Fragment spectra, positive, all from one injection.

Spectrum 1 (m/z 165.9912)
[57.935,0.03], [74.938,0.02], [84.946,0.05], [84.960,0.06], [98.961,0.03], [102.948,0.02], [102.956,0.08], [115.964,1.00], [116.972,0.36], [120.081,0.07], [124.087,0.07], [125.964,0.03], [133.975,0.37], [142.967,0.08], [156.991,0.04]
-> Reads as inorganic or metal-containing ion. Confidence 0.80. tR 484 s.

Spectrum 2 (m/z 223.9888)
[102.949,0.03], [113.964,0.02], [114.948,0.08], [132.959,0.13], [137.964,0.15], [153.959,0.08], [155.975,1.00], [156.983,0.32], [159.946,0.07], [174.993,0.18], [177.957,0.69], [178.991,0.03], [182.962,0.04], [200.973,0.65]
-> Reads as inorganic or metal-containing ion. Confidence 0.80. tR 484 s.

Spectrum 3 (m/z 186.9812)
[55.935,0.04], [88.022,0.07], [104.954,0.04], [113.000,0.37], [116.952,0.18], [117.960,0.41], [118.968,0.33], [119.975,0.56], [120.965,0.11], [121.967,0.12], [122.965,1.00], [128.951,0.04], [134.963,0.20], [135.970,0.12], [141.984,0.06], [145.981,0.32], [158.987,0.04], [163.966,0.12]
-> Reads as inorganic or metal-containing ion. Confidence 0.80. tR 484 s.

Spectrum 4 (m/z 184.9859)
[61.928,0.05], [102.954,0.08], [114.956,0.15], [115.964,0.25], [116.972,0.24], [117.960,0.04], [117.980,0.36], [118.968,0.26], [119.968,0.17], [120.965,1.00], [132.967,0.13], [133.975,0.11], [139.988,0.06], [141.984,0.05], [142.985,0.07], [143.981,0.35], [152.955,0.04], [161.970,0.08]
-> Reads as inorganic or metal-containing ion. Confidence 0.80. tR 484 s.

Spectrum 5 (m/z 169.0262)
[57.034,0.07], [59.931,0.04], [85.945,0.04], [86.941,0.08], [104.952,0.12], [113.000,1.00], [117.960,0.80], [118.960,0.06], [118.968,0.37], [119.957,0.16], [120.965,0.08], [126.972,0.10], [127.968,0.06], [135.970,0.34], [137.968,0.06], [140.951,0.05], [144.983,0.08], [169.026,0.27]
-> The ion is C4H10O5P+. A better scan would help confirm this. Much of the strong signal is not assigned to this ion. tR 485 s.

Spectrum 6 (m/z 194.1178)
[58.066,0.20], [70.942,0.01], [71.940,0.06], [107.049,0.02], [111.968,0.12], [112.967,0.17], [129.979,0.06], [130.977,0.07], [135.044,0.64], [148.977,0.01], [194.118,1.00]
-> Likely formula C11H16NO2 ([M]+, ion C11H16NO2+). Confidence 0.74. tR 486 s.
Ranked candidates for C11H16NO2 [M]+: 0.51 (4-carboxyphenyl)methyl-trimethylazanium, C[N+](C)(C)Cc1ccc(C(=O)O)cc1; 0.49 something else
Peak formulas, by exact mass: 58.066 C3H8N+; 135.044 C8H7O2+ (C3H9N lost); 194.118 C11H16NO2+ (precursor)

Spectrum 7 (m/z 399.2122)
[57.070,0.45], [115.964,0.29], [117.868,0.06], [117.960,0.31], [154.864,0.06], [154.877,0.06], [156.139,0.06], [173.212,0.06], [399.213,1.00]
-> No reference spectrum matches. No formula scored well. Low-mass fragments fit 156.139 C9H18NO+, 57.070 C4H9+. tR 487 s.

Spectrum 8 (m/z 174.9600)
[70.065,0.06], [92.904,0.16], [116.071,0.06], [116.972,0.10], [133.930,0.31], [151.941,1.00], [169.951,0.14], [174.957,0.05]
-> Reads as inorganic or metal-containing ion. Confidence 0.80. tR 488 s.

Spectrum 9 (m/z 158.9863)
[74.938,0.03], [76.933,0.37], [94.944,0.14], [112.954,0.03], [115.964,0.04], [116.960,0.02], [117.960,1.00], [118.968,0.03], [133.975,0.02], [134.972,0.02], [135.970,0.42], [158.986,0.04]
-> Reads as inorganic or metal-containing ion. Confidence 0.80. tR 492 s.

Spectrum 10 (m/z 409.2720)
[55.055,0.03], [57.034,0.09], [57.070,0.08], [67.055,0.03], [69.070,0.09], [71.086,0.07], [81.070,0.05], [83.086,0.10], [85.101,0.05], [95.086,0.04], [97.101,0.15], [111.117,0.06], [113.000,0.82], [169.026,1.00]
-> Likely formula C20H41O6P ([M+H]+, ion C20H42O6P+). Confidence 0.90. tR 495 s.
Ranked candidates for C20H41O6P [M+H]+: 0.19 CCCCCCCCCCCCCCCC1OCC(COP(=O)(O)OC)O1 (in silico); 0.81 something else
Peak formulas, by exact mass: 57.034 C3H5O+; 57.070 C4H9+; 69.070 C5H9+; 71.086 C5H11+; 81.070 C6H9+; 83.086 C6H11+; 85.101 C6H13+; 95.086 C7H11+; 97.101 C7H13+; 111.117 C8H15+; 113.000 CH6O4P+; 169.026 C4H10O5P+

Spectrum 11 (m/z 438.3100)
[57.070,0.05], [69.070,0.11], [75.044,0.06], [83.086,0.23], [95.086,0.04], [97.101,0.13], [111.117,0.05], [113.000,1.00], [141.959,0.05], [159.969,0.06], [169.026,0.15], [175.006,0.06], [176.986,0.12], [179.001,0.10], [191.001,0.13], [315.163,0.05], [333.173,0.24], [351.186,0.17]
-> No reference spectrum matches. No formula scored well. Low-mass fragments fit 111.117 C8H15+, 97.101 C7H13+, 83.086 C6H11+, 75.044 C3H7O2+, 69.070 C5H9+, 57.070 C4H9+. tR 495 s.

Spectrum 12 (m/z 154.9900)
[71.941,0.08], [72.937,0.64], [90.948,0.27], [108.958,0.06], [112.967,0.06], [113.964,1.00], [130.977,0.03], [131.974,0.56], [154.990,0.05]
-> Reads as inorganic or metal-containing ion. Confidence 0.80. tR 497 s.

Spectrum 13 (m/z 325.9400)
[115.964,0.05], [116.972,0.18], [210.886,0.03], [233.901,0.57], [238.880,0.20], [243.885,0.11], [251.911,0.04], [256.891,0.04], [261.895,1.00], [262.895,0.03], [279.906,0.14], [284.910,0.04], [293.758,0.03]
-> Reads as inorganic or metal-containing ion. Confidence 0.80. tR 498 s.

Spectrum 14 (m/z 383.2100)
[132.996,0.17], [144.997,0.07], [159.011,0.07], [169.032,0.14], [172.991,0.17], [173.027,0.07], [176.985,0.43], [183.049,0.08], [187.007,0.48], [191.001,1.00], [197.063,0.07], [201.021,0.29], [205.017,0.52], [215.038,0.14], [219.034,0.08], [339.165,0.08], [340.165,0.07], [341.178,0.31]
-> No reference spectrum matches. Tentative formulas, best first: C17H35O7S+, score 0.16. tR 500 s.

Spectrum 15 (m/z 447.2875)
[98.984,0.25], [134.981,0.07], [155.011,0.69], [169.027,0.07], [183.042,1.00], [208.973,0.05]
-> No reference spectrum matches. Tentative formulas, best first: C23H44O6P+, score 0.61. Top candidate: [M+H]+ of C23H43O6P. If C23H44O6P+: peaks explained: 183.042 C5H12O5P+, 169.027 C4H10O5P+, 155.011 C3H8O5P+, 98.984 H4O4P+. tR 501 s.

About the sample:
Organism: Mus musculus
Mass spectrometer: Q Exactive
Study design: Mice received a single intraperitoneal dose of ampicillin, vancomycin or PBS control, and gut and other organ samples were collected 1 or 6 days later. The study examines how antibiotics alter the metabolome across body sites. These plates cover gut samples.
Extract: methanol-water (1:1)
Method: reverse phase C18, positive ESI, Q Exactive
Project: ABX 3D Mouse Plates 1-16
Tags: 3DMouse
